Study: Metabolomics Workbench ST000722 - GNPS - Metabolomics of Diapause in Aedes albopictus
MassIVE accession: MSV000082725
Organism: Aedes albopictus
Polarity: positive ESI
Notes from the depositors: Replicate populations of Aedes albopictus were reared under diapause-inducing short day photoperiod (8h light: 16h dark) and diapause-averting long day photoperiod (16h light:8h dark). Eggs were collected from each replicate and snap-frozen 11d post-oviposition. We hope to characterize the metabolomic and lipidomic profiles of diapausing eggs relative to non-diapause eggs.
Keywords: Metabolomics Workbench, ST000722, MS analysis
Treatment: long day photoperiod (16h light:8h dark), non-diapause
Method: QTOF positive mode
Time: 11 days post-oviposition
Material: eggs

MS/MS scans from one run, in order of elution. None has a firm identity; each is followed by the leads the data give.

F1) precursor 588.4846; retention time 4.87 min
{mz[588.485] = 100 C33H66NO7+ (precursor); mz[397.403] = 84 C26H53O2+; mz[175.058] = 52; mz[571.454] = 42 C33H63O7+ (NH3 lost); mz[379.394] = 28 C26H51O+; mz[115.040] = 15 C5H7O3+; mz[553.446] = 8 C33H61O6+ (H2O + NH3 lost); mz[157.049] = 5 C7H9O4+; mz[571.411] = 4; mz[97.025] = 3; mz[397.443] = 3; mz[571.338] = 2; mz[553.475] = 2; mz[310.245] = 2; mz[516.207] = 2}
Result: Likely formula C33H62O7 ([M+NH4]+, ion C33H66NO7+).

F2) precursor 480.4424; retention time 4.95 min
{mz[462.429] = 100 C30H56NO2+ (H2O lost); mz[208.205] = 61 C14H26N+; mz[463.388] = 32; mz[339.288] = 28 C21H39O3+; mz[88.113] = 19 C5H14N+; mz[445.368] = 19; mz[226.216] = 12 C14H28NO+; mz[403.370] = 8; mz[444.422] = 7 C30H54NO+ (2 H2O lost); mz[432.428] = 7; mz[167.990] = 6; mz[89.117] = 5; mz[196.207] = 4 C13H26N+; mz[463.341] = 4; mz[236.237] = 4; mz[192.109] = 3; mz[125.063] = 3; mz[463.431] = 3; mz[463.455] = 3; mz[445.320] = 3; mz[444.395] = 3; mz[337.356] = 2; mz[83.086] = 2; mz[316.910] = 2; mz[167.070] = 2; mz[271.299] = 2; mz[149.026] = 2; mz[95.086] = 2}
Result: A weak lead: Cer 30:2;O2, C30H57NO3, [M+H]+.

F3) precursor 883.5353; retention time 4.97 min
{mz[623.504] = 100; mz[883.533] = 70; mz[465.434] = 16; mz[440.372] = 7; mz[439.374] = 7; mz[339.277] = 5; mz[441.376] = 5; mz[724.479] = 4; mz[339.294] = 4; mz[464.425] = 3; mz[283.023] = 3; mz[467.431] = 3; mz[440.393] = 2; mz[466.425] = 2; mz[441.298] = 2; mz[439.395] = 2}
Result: Tentative composition C47H80O13P+. This ion alone may not settle the call.

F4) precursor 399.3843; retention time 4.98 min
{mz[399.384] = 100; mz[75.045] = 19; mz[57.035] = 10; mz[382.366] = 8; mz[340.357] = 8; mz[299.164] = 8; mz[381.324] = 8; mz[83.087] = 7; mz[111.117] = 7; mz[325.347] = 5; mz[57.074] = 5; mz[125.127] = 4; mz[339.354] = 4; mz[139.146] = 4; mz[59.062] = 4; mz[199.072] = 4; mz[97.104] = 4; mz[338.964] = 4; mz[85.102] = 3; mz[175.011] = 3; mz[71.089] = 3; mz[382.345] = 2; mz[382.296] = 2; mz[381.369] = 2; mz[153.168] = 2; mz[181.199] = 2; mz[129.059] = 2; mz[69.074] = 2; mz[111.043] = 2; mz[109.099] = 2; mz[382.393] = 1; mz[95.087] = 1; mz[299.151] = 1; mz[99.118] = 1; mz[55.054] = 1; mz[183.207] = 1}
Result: A weak lead: MG O-22:1, C25H50O3, [M+H]+.

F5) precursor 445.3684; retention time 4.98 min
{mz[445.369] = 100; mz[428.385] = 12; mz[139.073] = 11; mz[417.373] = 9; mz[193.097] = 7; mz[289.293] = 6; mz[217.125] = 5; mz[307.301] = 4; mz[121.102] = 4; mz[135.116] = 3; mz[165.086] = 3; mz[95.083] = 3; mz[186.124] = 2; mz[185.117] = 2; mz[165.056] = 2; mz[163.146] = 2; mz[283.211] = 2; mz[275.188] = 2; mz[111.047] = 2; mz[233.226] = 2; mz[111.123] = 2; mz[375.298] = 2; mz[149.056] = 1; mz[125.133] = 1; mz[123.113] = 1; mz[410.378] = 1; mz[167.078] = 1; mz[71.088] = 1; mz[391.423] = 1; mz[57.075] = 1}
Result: The ion is C29H49O3+. This scan alone may not settle the call.

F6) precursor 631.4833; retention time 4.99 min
{mz[472.451] = 100 C32H58NO+; mz[631.481] = 98; mz[613.470] = 65 C34H66N2O5P+ (H2O lost); mz[206.190] = 44 C14H24N+; mz[490.462] = 38 C32H60NO2+; mz[308.293] = 5 C20H38NO+; mz[443.367] = 4}
Result: Probably PE-Cer 32:2;O2, C34H67N2O6P, as [M+H]+.

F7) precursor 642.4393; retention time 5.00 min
{mz[625.410] = 100 C38H57O7+ (NH3 lost); mz[642.436] = 52 C38H60NO7+ (precursor); mz[105.070] = 10 C8H9+; mz[505.357] = 6; mz[385.296] = 6 C22H41O5+; mz[607.394] = 3; mz[313.277] = 3; mz[589.478] = 2; mz[519.343] = 2; mz[495.385] = 2}
Result: Tentative composition C38H60NO7+.
Candidates for C38H56O7 [M+NH4]+, with the chance of each: CCCCCCCCCCCCCCCC(=O)OCC(O)C1OC(c2ccc(C)cc2)OC2COC(c3ccc(C)cc3)OC21 (in silico) (0.10); other (0.90)

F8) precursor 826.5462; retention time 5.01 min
{mz[549.488] = 100 C35H65O4+; mz[826.544] = 21 C41H81NO13P+ (precursor); mz[809.519] = 18 C41H78O13P+ (NH3 lost)}
Result: Likely formula C41H77O13P ([M+NH4]+, ion C41H81NO13P+). Likely class: Glycerophospholipids.

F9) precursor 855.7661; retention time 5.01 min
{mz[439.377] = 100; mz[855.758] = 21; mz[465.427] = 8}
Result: Likely formula C25H52O4 ([2M+Na]+, ion C50H104NaO8+). This ion alone may not settle the call.

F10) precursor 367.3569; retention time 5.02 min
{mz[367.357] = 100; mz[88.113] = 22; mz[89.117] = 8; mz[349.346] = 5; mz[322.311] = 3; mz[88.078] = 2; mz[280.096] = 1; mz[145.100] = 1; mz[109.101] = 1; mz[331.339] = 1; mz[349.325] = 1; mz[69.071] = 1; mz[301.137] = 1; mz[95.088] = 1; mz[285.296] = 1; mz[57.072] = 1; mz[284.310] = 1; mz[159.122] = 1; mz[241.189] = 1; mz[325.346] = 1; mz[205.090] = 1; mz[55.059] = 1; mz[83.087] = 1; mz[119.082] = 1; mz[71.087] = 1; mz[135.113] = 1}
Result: Tentative composition C24H47O2+.

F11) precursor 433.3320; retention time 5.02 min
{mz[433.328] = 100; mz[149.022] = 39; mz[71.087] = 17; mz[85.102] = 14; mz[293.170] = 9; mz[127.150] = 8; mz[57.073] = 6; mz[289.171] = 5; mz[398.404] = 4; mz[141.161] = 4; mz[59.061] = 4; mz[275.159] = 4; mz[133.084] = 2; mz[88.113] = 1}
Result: Tentative composition C27H45O4+. The call may need more than this one scan.

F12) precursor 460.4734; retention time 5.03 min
{mz[425.436] = 100 C28H57O2+ (H2O + NH3 lost); mz[407.424] = 63 C28H55O+ (2 H2O + NH3 lost); mz[443.444] = 51 C28H59O3+ (NH3 lost); mz[389.416] = 34 C28H53+ (H9NO3 lost); mz[460.475] = 23 C28H62NO3+ (precursor); mz[95.085] = 7 C7H11+; mz[97.101] = 6 C7H13+; mz[109.100] = 6 C8H13+; mz[81.070] = 5 C6H9+; mz[137.134] = 5; mz[123.116] = 5 C9H15+; mz[83.087] = 4; mz[111.117] = 4; mz[125.132] = 4; mz[69.070] = 3; mz[151.146] = 3; mz[333.347] = 2}
Result: Likely formula C28H58O3 ([M+NH4]+, ion C28H62NO3+). Likely class: Fatty Acyls.
Candidates for C28H58O3 [M+NH4]+, with the chance of each: OCCCCCCCCCCCCCCCCCCCCCCCCCCC(O)CO (in silico) (0.09); octacosane-1,3,27-triol, CC(O)CCCCCCCCCCCCCCCCCCCCCCCC(O)CCO (0.09); other (0.82)

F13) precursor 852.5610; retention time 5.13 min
{mz[575.504] = 100 C37H67O4+; mz[835.537] = 18 C43H80O13P+ (NH3 lost); mz[852.563] = 14 C43H83NO13P+ (precursor)}
Result: Likely formula C43H79O13P ([M+NH4]+, ion C43H83NO13P+). Likely class: Glycerophospholipids. This scan alone may not settle the call.

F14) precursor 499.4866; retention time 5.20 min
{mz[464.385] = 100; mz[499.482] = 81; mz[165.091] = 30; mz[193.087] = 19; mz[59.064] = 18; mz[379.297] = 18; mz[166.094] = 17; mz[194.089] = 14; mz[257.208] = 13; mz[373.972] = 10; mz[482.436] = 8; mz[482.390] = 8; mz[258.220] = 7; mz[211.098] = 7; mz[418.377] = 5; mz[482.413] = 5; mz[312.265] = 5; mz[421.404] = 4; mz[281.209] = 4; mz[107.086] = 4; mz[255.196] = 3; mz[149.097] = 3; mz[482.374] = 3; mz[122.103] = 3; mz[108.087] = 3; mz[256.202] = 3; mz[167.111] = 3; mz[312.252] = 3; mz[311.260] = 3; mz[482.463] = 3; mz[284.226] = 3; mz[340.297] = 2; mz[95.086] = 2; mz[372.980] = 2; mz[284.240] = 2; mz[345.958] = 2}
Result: Tentative composition C30H63N2O3+. This ion alone may not settle the call. Some main peaks are unassigned, so the spectrum may be mixed.

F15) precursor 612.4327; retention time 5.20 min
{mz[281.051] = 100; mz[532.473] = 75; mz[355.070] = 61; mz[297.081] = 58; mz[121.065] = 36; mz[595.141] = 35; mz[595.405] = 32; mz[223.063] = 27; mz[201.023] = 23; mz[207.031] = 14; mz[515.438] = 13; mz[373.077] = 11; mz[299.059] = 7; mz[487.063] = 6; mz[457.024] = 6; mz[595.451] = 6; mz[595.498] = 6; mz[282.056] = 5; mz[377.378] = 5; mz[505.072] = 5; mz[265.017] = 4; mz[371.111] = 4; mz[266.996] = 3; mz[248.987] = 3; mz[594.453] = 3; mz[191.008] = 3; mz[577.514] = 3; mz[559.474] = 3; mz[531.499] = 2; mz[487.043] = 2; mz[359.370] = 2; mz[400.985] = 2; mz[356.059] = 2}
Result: Precursor loses NH3 to 595.405, SO3 to 532.473.
